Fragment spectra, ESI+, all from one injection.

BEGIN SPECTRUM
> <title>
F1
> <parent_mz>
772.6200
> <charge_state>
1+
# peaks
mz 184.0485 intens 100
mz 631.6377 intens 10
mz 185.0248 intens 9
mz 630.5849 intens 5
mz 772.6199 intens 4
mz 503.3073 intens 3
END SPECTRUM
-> Ion formula probably C44H87NO7P+. RT = 1307 s

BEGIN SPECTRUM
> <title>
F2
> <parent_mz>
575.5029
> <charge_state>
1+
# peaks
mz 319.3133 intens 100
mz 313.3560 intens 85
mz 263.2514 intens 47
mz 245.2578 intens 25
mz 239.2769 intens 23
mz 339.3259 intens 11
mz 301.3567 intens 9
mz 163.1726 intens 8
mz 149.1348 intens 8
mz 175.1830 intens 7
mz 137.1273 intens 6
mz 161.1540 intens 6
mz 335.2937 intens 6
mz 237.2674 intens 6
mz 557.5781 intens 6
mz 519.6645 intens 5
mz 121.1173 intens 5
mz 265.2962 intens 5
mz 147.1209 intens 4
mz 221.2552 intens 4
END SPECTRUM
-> Ion formula C37H67O4+; adduct and structure open. This scan alone may not settle the call. RT = 1346 s

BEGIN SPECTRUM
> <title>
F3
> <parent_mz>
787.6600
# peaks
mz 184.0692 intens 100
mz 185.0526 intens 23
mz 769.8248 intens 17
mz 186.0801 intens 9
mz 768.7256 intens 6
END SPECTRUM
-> Ion formula probably C45H90N2O6P+. What was isolated is the M+2 isotope of that ion. RT = 1344 s

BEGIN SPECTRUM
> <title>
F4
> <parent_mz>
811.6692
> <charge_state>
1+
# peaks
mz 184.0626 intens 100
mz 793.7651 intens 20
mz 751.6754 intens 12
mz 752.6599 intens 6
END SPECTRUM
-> Probably SM 42:3;O2, C47H91N2O6P, as [M+H]+. This scan alone may not settle the call. Estimated probability 0.74. RT = 1353 s.
Peak formulas, by exact mass: 184.0626 C11H8N2O+•

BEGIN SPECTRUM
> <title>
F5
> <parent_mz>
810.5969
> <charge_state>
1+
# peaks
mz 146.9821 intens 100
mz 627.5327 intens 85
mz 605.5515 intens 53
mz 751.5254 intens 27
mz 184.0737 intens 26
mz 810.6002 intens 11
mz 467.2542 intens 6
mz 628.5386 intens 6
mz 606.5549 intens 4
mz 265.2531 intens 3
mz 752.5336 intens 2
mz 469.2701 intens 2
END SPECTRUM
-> Ion formula C44H86NNaO8P+; adduct and structure open. This scan alone may not settle the call. Estimated probability 0.91. RT = 1325 s.
Peak formulas, by exact mass: 810.6002 precursor; 751.5254 C41H77NaO8P+ (C3H9N lost); 605.5515 C39H73O4+; 467.2542 C23H41NaO6P+; 146.9821 C2H5NaO4P+

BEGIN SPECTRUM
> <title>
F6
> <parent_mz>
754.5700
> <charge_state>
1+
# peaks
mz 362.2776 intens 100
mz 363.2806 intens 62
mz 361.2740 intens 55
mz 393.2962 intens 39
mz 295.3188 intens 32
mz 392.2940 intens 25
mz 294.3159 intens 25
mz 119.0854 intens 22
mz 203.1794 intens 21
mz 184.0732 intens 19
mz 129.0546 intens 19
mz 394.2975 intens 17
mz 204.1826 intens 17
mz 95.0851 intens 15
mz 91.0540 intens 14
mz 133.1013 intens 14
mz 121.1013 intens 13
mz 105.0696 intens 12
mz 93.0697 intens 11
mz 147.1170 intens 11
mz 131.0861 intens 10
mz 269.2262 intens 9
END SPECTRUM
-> Ion formula probably C43H81NO7P+. This scan alone may not settle the call. Estimated probability 0.58. RT = 1316 s.
Peak formulas, by exact mass: 361.2740 C23H37O3+; 294.3159 C20H40N+; 269.2262 C20H29+; 203.1794 C15H23+; 184.0732 C5H15NO4P+; 147.1170 C11H15+; 133.1013 C10H13+; 131.0861 C10H11+; 129.0546 C6H9O3+; 121.1013 C9H13+; 119.0854 C9H11+; 105.0696 C8H9+; 95.0851 C7H11+; 93.0697 C7H9+; 91.0540 C7H7+

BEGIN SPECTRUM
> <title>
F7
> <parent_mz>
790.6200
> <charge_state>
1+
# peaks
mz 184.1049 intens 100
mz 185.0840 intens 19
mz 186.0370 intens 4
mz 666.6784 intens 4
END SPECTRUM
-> Ion formula probably C47H84NO8+. This scan alone may not settle the call. Some main peaks are unassigned, so the spectrum may be mixed. RT = 1337 s

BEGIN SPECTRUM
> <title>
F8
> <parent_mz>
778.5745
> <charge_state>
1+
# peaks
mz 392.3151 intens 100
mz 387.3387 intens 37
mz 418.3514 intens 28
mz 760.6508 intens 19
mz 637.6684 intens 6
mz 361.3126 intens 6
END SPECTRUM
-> Ion formula probably C45H81NO7P+. This scan alone may not settle the call. Estimated probability 0.75. RT = 1321 s.
Peak formulas, by exact mass: 392.3151 C24H42NO3+

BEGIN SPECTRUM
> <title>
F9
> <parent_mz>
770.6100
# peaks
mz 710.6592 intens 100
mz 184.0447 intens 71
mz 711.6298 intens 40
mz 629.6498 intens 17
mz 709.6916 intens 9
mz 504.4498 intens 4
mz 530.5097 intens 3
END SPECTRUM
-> Ion formula probably C44H85NO7P+. This scan alone may not settle the call. Some main peaks are unassigned, so the spectrum may be mixed. RT = 1300 s

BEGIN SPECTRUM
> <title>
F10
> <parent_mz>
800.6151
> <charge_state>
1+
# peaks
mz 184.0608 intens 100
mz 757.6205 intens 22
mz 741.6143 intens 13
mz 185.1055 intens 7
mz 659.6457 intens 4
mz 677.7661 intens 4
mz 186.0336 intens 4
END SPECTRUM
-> C45H87NO8P+; most likely C45H86NO8P as [M+H]+. No structure assigned. This scan alone may not settle the call. Estimated probability 0.76. RT = 1314 s.
Peak formulas, by exact mass: 741.6143 C44H86O6P+ (CHNO2 lost); 184.0608 C8H10NO4+

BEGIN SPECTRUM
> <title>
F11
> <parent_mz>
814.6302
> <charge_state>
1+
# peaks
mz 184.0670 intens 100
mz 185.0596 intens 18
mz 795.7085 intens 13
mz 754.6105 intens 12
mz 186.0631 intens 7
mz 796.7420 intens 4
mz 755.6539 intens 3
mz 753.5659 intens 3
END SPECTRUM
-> Ion formula C46H89NO8P+; adduct and structure open. This scan alone may not settle the call. Some main peaks are unassigned, so the spectrum may be mixed. RT = 1331 s

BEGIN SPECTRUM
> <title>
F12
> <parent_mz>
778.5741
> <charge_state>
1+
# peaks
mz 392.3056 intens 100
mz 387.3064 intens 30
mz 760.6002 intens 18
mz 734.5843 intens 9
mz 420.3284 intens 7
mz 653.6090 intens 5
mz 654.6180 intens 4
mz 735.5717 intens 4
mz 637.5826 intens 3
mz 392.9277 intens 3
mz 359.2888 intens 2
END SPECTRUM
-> Ion formula C45H81NO7P+; adduct and structure open. Likely class: Glycerophospholipids. This scan alone may not settle the call. Estimated probability 0.98. RT = 1351 s.
Peak formulas, by exact mass: 734.5843 C44H81NO5P+ (CO2 lost); 654.6180 C44H80NO2+; 420.3284 C29H42NO+; 387.3064 C29H39+

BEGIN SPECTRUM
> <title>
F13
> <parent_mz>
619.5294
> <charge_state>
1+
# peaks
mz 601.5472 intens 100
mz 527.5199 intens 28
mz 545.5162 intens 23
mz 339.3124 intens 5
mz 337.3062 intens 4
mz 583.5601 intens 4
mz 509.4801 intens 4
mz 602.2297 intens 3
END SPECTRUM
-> Reads as inorganic or metal-containing ion. Estimated probability 0.80. RT = 1356 s

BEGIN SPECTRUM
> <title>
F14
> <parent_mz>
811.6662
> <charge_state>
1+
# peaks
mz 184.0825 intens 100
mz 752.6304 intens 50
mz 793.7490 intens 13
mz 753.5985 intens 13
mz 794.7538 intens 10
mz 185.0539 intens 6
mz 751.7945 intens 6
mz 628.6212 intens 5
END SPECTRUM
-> Ion formula probably C47H92N2O6P+. This scan alone may not settle the call. RT = 1330 s

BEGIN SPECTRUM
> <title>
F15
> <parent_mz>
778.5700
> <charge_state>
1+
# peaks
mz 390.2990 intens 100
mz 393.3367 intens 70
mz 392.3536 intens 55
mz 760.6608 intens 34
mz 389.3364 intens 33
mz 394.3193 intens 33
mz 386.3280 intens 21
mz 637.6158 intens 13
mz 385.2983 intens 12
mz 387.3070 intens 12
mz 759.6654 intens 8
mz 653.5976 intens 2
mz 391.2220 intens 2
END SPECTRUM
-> Ion formula probably C45H81NO7P+. This scan alone may not settle the call. Estimated probability 0.54. RT = 1300 s.
Peak formulas, by exact mass: 393.3367 C25H45O3+; 392.3536 C25H46NO2+; 390.2990 C24H40NO3+; 386.3280 C22H44NO4+; 385.2983 C25H39NO2+•

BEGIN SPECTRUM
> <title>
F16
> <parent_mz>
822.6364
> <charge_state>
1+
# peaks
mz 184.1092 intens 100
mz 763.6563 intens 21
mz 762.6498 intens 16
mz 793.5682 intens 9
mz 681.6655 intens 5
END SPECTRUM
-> Tentatively the lipid PC O-40:5 (C48H88NO7P, [M+H]+). Estimated probability 0.56. RT = 1341 s.
Peak formulas, by exact mass: 184.1092 C6H19NO3P+

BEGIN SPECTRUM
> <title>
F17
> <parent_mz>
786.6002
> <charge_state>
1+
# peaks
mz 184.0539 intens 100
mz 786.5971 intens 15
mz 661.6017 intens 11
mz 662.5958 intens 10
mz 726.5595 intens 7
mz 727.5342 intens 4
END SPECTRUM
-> Ion formula probably C44H85NO8P+. RT = 1305 s

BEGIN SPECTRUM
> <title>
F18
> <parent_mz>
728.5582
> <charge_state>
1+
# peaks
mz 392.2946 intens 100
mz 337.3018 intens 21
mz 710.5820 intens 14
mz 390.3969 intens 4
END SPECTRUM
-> Ion formula probably C41H79NO7P+. Likely class: Glycerophospholipids. Estimated probability 0.90. RT = 1329 s

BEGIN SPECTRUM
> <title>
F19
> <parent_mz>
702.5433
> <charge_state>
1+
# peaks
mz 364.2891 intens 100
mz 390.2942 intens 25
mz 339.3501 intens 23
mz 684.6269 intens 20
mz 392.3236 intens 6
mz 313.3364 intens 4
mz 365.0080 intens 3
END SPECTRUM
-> Ion formula probably C39H77NO7P+. Likely class: Glycerophospholipids. This scan alone may not settle the call. Estimated probability 0.79. RT = 1310 s

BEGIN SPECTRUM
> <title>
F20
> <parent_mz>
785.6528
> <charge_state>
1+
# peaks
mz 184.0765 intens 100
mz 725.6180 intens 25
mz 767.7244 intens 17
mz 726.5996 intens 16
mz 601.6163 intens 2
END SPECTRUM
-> Probably SM 40:2;O2, C45H89N2O6P, as [M+H]+. Estimated probability 0.84. RT = 1321 s.
Peak formulas, by exact mass: 725.6180 C44H86O5P+ (CH4N2O lost); 184.0765 C12H10NO+

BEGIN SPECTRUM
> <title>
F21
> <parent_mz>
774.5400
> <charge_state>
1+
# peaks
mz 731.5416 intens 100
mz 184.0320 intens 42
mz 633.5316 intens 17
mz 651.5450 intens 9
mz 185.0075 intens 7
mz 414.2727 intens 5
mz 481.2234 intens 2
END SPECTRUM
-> Ion formula probably C43H78NNaO7P+. This scan alone may not settle the call. RT = 1318 s

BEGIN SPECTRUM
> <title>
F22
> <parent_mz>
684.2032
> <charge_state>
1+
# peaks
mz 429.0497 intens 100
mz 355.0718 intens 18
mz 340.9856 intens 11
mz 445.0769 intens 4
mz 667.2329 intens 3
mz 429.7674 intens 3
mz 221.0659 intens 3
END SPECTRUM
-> Reads as siloxane background ion. This scan alone may not settle the call. Estimated probability 0.93. RT = 1310 s

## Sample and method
MS platform: LTQ Velos ETD
Method: LC-MS/MS lipidomics, positive mode
Run type: pooled QC
Dataset: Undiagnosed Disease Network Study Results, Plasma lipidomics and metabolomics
